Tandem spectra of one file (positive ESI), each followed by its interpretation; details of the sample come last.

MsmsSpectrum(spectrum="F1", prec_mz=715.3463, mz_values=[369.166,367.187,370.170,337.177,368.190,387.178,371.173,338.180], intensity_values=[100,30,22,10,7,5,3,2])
Not annotated. Retention 7.0 min.

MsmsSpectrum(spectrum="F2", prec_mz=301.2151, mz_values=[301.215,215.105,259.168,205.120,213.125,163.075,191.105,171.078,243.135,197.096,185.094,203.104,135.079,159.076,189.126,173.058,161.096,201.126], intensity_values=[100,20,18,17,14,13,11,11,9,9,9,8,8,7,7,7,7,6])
Best ion formula, uncertain: C20H29O2+. Retention 7.1 min.
Fragment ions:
135.079 C9H11O+
161.096 C11H13O+
163.075 C10H11O2+
171.078 C12H11O+
173.058 C11H9O2+
185.094 C13H13O+
189.126 C13H17O+
191.105 C12H15O2+
201.126 C14H17O+
203.104 C13H15O2+ (loss of C7H14)
205.120 C13H17O2+ (loss of C7H12)
213.125 C15H17O+ (loss of C5H12O)
215.105 C14H15O2+ (loss of C6H14)
243.135 C16H19O2+ (loss of C4H10)
259.168 C17H23O2+ (loss of C3H6)
301.215 C20H29O2+ precursor

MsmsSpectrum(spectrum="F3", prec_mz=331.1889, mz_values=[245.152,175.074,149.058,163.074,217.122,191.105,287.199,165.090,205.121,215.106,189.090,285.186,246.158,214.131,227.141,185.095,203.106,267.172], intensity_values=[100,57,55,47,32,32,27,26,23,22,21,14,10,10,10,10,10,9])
[M+H]+ of C20H26O4; a weak lead is Carnosol, CC(C)c1cc2c(c(O)c1O)C13CCCC(C)(C)C1CC2OC3=O or something close to it. Retention 7.2 min.
Structure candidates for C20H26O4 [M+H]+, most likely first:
Carnosol, CC(C)c1cc2c(c(O)c1O)C13CCCC(C)(C)C1CC2OC3=O (33%)
CC(C)c1cc2c(c(O)c1O)C1(C(=O)O)CCCC3(C)CC31CC2 (10%)
CC(C)c1cc(O)c2c(c1O)C1CC3C(C)(C)CCCC23C(=O)O1 (9%)
CC(C)c1cc2c(c(O)c1O)C13CCCC(C)(COC1=O)C3CC2 (4%)
not listed (44%)
Fragment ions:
149.058 C9H9O2+
163.074 C10H11O2+
165.090 C10H13O2+
175.074 C11H11O2+
185.095 C13H13O+
189.090 C12H13O2+
191.105 C12H15O2+
203.106 C13H15O2+
205.121 C13H17O2+
215.106 C14H15O2+
217.122 C14H17O2+
227.141 C16H19O+
245.152 C16H21O2+ (loss of C4H6O2)
267.172 C19H23O+ (loss of CH2O2 + H2O)
287.199 C19H27O2+ (loss of CO2)

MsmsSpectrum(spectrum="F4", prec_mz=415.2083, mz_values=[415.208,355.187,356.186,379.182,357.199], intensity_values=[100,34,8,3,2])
Best ion formula, uncertain: C22H32NaO6+. Retention 7.2 min.
Fragment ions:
355.187 C20H28NaO4+ (loss of C2H4O2)
357.199 C20H30NaO4+ (loss of C2H2O2)
415.208 C22H32NaO6+ precursor

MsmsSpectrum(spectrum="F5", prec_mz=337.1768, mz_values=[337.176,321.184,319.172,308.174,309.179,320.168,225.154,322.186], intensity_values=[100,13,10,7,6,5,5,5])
Ion formula C20H26NaO3+; adduct and structure open. This ion alone may not settle the call. Retention 7.3 min.

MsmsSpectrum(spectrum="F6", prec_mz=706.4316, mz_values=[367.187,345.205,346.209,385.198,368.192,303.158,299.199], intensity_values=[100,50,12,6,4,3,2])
C42H60NO8+; most likely C21H28O4 as [2M+NH4]+. No structure assigned. This ion alone may not settle the call. Retention 7.4 min.
Fragment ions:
345.205 C21H29O4+
367.187 C23H27O4+
385.198 C23H29O5+

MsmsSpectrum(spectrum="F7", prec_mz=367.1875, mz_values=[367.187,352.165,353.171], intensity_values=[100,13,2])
C21H28NaO4+; most likely C21H28O4 as [M+Na]+. No structure assigned. This ion alone may not settle the call. Retention 7.4 min.

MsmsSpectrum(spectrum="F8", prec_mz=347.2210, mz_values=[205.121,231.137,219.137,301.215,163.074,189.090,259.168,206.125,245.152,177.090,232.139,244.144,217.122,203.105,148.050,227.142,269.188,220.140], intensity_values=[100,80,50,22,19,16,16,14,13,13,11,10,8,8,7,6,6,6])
[M+H]+ of C21H30O4; a weak lead is COc1c(C(C)C)cc2c(c1O)C1(C(=O)O)CCCC(C)(C)C1CC2 or something close to it. Retention 7.5 min.
Structure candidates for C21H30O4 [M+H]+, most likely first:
COc1c(C(C)C)cc2c(c1O)C1(C(=O)O)CCCC(C)(C)C1CC2 (21%)
COc1c(O)c(C(C)C)cc2c1C1(C(=O)O)CCCC(C)(C)C1CC2 (15%)
COC(=O)C12CCCC(C)(C)C1CCc1cc(C(C)C)c(O)c(O)c12 (13%)
12-Hydroxy-11-methoxy-8,11,13-abietatrien-20-oic acid, CCCc1cc2c(c(OC)c1O)C1(C(=O)O)CCCC(C)(C)C1CC2 (9%)
CC(C)c1cc2c(c(O)c1O)C1(C(=O)O)CCCC(C)(C)C1(C)CC2 (4%)
not listed (38%)
Fragment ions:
163.074 C10H11O2+
177.090 C11H13O2+
189.090 C12H13O2+
203.105 C13H15O2+
205.121 C13H17O2+
217.122 C14H17O2+
219.137 C14H19O2+
227.142 C16H19O+
231.137 C15H19O2+
245.152 C16H21O2+
259.168 C17H23O2+ (loss of C4H8O2)
269.188 C19H25O+ (loss of C2H6O3)
301.215 C20H29O2+ (loss of CH2O2)

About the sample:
Source given for the study: food metagenome
Instrument: maXis
Method: dilution 1x
Project: GFOP - subsets - Qemistree
